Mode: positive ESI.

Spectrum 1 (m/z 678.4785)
89.0602 100 C4H9O2+
133.0860 63 C6H13O3+
291.2316 24 C19H31O2+
177.1122 21 C8H17O4+
87.0446 18 C4H7O2+
247.2054 18 C17H27O+
85.1018 17 C6H13+
184.0734 16 C9H12O4+•
121.0665 14
147.0804 9 C10H11O+
181.1249 9
165.0910 8 C10H13O2+
661.4512 8 C35H65O11+ (NH3 lost)
163.1116 8 C11H15O+
What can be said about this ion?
Tentatively CCCCCCCCCc1ccc(OCCOCCOCCOCCOCCOCCOCCOCCOCCOCCO)cc1 or a related isomer (C35H64O11, [M+NH4]+). It comes off at 5.4 min.
Chance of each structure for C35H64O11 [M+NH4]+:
- CCCCCCCCCc1ccc(OCCOCCOCCOCCOCCOCCOCCOCCOCCOCCO)cc1 17%
- CCCCCCC(C)(C)c1ccc(OCCOCCOCCOCCOCCOCCOCCOCCOCCOCCO)cc1 14%
- CC(C)CC(C)CC(C)c1ccc(OCCOCCOCCOCCOCCOCCOCCOCCOCCOCCO)cc1 6%
- other 63%

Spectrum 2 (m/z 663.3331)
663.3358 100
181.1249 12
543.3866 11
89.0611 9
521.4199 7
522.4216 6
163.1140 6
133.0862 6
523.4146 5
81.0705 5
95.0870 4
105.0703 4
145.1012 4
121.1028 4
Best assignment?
Low-mass fragments fit 145.1012 C11H13+, 133.0862 C6H13O3+, 105.0703 C8H9+, 81.0705 C6H9+. No formula scored well. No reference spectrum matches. It comes off at 5.4 min.

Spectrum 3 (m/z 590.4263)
89.0602 100
133.0860 75
291.2316 32 C19H31O2+
121.0650 23 C8H9O+
247.2055 22 C17H27O+
177.1122 21
85.1017 21 C6H13+
165.0934 17
573.3993 14 C31H57O9+ (NH3 lost)
87.0455 13
447.2585 10 C22H39O9+
292.2357 10
335.2577 9
147.0804 8 C10H11O+
Best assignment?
Tentatively CCCCCCCCCc1ccc(OCCOCCOCCOCCOCCOCCOCCOCCO)cc1 or a related isomer (C31H56O9, [M+NH4]+). It comes off at 5.4 min.
Chance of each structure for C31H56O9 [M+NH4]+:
- CCCCCCCCCc1ccc(OCCOCCOCCOCCOCCOCCOCCOCCO)cc1 30%
- CCCCCCC(C)(C)c1ccc(OCCOCCOCCOCCOCCOCCOCCOCCO)cc1 20%
- other 50%

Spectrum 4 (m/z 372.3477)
283.2628 100 C18H35O2+ (C4H11NO lost)
372.3470 28 precursor
284.2663 24
115.0868 4
95.0860 2
Which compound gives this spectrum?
[M]+ of C22H46NO3; probably 2-hexadecanoyloxyethyl-(2-hydroxyethyl)-dimethylazanium, CCCCCCCCCCCCCCCC(=O)OCC[N+](C)(C)CCO or a near isomer. It comes off at 5.4 min.
Chance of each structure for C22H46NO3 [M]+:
- 2-hexadecanoyloxyethyl-(2-hydroxyethyl)-dimethylazanium, CCCCCCCCCCCCCCCC(=O)OCC[N+](C)(C)CCO 81%
- other 19%

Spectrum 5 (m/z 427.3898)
324.3260 100 C21H42NO+
325.3293 28
309.2787 11 C20H37O2+
326.3321 2
95.0860 2
Best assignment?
Tentatively carboxymethyl-dimethyl-[3-(octadecanoylamino)propyl]azanium, CCCCCCCCCCCCCCCCCC(=O)NCCC[N+](C)(C)CC(=O)[O-] or a related isomer (C25H50N2O3, [M+H]+). It comes off at 5.4 min.
Chance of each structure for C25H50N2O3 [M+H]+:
- carboxymethyl-dimethyl-[3-(octadecanoylamino)propyl]azanium, CCCCCCCCCCCCCCCCCC(=O)NCCC[N+](C)(C)CC(=O)[O-] 68%
- CC(C)CCCCCCCCCCCCCCC(=O)NCCC[N+](C)(C)CC(=O)[O-] 6%
- other 26%

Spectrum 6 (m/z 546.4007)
89.0603 100
133.0860 77
291.2316 37 C19H31O2+
121.0651 33 C8H9O+
247.2057 26 C17H27O+
165.0910 25 C10H13O2+
85.1018 22 C6H13+
403.2325 21 C20H35O8+
177.1122 20
529.3741 19 C29H53O8+ (NH3 lost)
147.0804 13 C10H11O+
209.1206 12 C15H15N+•
87.0447 11 C4H7O2+
335.2579 9
Best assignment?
Tentatively CCCCCCCCCc1ccc(OCCOCCOCCOCCOCCOCCOCCO)cc1 or a related isomer (C29H52O8, [M+NH4]+). It comes off at 5.5 min.
Chance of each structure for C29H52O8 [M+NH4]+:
- CCCCCCCCCc1ccc(OCCOCCOCCOCCOCCOCCOCCO)cc1 22%
- CCCCCCC(C)(C)c1ccc(OCCOCCOCCOCCOCCOCCOCCO)cc1 18%
- other 60%

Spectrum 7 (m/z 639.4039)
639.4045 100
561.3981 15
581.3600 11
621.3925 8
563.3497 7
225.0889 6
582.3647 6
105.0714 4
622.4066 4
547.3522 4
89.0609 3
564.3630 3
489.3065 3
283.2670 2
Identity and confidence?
Ion formula probably C40H56NaO5+. A better scan would help confirm this. It comes off at 5.5 min.

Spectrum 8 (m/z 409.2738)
221.1535 100 C14H21O2+
165.0910 71 C10H13O2+
105.0702 65 C8H9+
95.0496 49 C6H7O+
93.0704 47 C7H9+
119.0857 46 C9H11+
145.1012 46 C11H13+
109.1016 43 C8H13+
147.1169 40 C11H15+
81.0705 35 C6H9+
95.0860 33 C7H11+
107.0859 31 C8H11+
157.1013 31 C12H13+
133.1012 30 C10H13+
What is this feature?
Ion C27H37O3+, likely [M+H]+ of C27H36O3; structure open. It comes off at 5.5 min.
Chance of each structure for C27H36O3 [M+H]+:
- Apo-10'-violaxanthal, CC(C=CC=O)=CC=CC=C(C)C=CC=C(C)C=CC12OC1(C)CC(O)CC2(C)C 23%
- CC(C=CC=O)=CC=CC=C(C)C=CC=C(C)C1C=C2C(C)(C)CC(O)CC2(C)O1 (in silico) 5%
- CC(=O)CCCC(C)(C)C(=O)C=CC(C)=CC=CC(C)=CC=CC=C(C)C=CC=O 3%
- other 69%

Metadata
Species: Zea mays
Mass spectrometer: Q-Exactive
Sample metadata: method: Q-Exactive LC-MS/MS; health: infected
Study: 3D-Maize I
